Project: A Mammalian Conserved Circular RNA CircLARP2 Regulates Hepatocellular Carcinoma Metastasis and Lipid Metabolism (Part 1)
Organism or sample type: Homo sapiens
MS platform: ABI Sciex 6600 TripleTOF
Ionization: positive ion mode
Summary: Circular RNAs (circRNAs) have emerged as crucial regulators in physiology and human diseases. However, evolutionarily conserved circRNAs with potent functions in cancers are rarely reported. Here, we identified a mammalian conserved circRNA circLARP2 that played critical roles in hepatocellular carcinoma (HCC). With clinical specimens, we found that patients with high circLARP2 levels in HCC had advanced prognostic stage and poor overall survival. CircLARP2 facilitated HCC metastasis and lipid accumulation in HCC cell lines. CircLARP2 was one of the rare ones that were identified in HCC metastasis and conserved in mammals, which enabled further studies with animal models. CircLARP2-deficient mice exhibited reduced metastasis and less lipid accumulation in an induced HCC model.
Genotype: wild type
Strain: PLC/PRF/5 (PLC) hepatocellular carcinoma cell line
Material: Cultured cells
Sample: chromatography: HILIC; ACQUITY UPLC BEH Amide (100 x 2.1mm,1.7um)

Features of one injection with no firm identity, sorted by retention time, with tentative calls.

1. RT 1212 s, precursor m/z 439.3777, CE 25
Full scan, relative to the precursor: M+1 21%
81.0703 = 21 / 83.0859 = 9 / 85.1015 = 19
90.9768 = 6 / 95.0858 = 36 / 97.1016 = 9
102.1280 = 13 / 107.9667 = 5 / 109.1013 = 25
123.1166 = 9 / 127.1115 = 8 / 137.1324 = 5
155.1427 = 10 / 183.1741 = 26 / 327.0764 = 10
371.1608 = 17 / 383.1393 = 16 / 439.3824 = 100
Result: Small ions: 155.1427 C10H19O+, 137.1324 C10H17+, 127.1115 C8H15O+, 123.1166 C9H15+, 109.1013 C8H13+, 102.1280 C6H16N+, 97.1016 C7H13+, 95.0858 C7H11+, 85.1015 C6H13+, 83.0859 C6H11+, 81.0703 C6H9+. No formula scored well. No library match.

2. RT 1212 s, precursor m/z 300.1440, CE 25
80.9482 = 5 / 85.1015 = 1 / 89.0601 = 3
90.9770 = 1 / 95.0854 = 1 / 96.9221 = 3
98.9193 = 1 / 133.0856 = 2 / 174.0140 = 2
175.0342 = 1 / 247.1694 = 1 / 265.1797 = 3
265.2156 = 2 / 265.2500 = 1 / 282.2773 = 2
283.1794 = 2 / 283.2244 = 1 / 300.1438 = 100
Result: Small ions: 133.0856 C6H13O3+, 95.0854 C7H11+, 89.0601 C4H9O2+, 85.1015 C6H13+. No formula scored well. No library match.

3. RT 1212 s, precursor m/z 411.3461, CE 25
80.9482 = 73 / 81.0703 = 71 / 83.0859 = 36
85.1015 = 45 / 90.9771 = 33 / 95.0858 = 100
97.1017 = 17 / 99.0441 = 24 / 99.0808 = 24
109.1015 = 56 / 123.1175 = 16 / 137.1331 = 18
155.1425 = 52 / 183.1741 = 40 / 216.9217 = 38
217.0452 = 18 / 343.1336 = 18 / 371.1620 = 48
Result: Tentative composition C25H47O4+. The call may need more than this one scan. The spectrum may be mixed.
Peak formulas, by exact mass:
183.1741 = C12H23O+
155.1425 = C10H19O+
137.1331 = C10H17+
123.1175 = C9H15+
109.1015 = C8H13+
99.0808 = C6H11O+
99.0441 = C5H7O2+
97.1017 = C7H13+
95.0858 = C7H11+
85.1015 = C6H13+
83.0859 = C6H11+
81.0703 = C6H9+

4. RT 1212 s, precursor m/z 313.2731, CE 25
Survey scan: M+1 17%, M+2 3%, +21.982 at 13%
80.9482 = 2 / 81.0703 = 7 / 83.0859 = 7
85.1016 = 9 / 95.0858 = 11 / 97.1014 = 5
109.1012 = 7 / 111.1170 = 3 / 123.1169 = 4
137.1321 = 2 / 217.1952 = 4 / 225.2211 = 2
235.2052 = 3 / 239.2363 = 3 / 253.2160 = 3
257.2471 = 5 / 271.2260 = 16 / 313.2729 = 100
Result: Composition C19H37O3+; not identified further.
Peak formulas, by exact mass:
313.2729 = C19H37O3+ precursor
257.2471 = C16H33O2+ loss of C3H4O
253.2160 = C16H29O2+ loss of C3H8O
239.2363 = C16H31O+ loss of C3H6O2
235.2052 = C16H27O+ loss of C3H10O2
225.2211 = C15H29O+ loss of C4H8O2
217.1952 = C16H25+ loss of C3H12O3
137.1321 = C10H17+
123.1169 = C9H15+
111.1170 = C8H15+
109.1012 = C8H13+
97.1014 = C7H13+
95.0858 = C7H11+
85.1016 = C6H13+
83.0859 = C6H11+
81.0703 = C6H9+

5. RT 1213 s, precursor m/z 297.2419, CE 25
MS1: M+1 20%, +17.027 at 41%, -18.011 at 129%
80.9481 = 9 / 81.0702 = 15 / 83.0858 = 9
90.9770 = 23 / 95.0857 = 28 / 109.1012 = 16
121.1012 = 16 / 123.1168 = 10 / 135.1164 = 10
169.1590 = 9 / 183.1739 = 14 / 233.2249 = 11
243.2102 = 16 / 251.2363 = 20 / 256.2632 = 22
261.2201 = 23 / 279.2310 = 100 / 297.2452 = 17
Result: Composition C18H33O3+; not identified further.

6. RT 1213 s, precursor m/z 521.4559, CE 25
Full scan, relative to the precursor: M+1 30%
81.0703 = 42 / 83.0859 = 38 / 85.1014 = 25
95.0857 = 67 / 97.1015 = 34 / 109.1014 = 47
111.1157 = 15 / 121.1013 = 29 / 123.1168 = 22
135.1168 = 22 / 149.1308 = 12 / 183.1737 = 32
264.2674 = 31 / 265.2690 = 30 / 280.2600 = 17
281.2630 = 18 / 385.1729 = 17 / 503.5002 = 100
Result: Small ions: 135.1168 C10H15+, 123.1168 C9H15+, 121.1013 C9H13+, 109.1014 C8H13+, 97.1015 C7H13+, 95.0857 C7H11+, 85.1014 C6H13+, 83.0859 C6H11+, 81.0703 C6H9+. No formula scored well. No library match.

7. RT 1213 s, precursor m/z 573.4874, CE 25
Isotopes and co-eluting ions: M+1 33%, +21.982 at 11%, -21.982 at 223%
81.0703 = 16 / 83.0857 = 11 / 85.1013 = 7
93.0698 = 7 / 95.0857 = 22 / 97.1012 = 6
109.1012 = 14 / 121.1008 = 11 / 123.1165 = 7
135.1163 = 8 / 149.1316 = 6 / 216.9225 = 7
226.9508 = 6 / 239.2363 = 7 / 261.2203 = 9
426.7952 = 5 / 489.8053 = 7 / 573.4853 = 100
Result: Tentative composition C37H65O4+.
Peak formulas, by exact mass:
573.4853 = C37H65O4+ precursor
239.2363 = C16H31O+
135.1163 = C10H15+
123.1165 = C9H15+
121.1008 = C9H13+
109.1012 = C8H13+
97.1012 = C7H13+
95.0857 = C7H11+
93.0698 = C7H9+
85.1013 = C6H13+
83.0857 = C6H11+
81.0703 = C6H9+

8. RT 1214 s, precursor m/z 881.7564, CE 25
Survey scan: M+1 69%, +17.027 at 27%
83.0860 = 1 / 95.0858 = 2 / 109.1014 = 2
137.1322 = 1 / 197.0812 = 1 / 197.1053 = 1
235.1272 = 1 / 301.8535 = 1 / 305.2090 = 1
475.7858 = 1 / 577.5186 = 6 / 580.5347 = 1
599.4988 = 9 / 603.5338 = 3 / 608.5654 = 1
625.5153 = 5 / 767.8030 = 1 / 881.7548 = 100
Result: Composition C55H102NaO6+; not identified further.
Peak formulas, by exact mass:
881.7548 = C55H102NaO6+ precursor
625.5153 = C39H70NaO4+
305.2090 = C17H30NaO3+
197.0812 = C10H13O4+
137.1322 = C10H17+
109.1014 = C8H13+
95.0858 = C7H11+
83.0860 = C6H11+
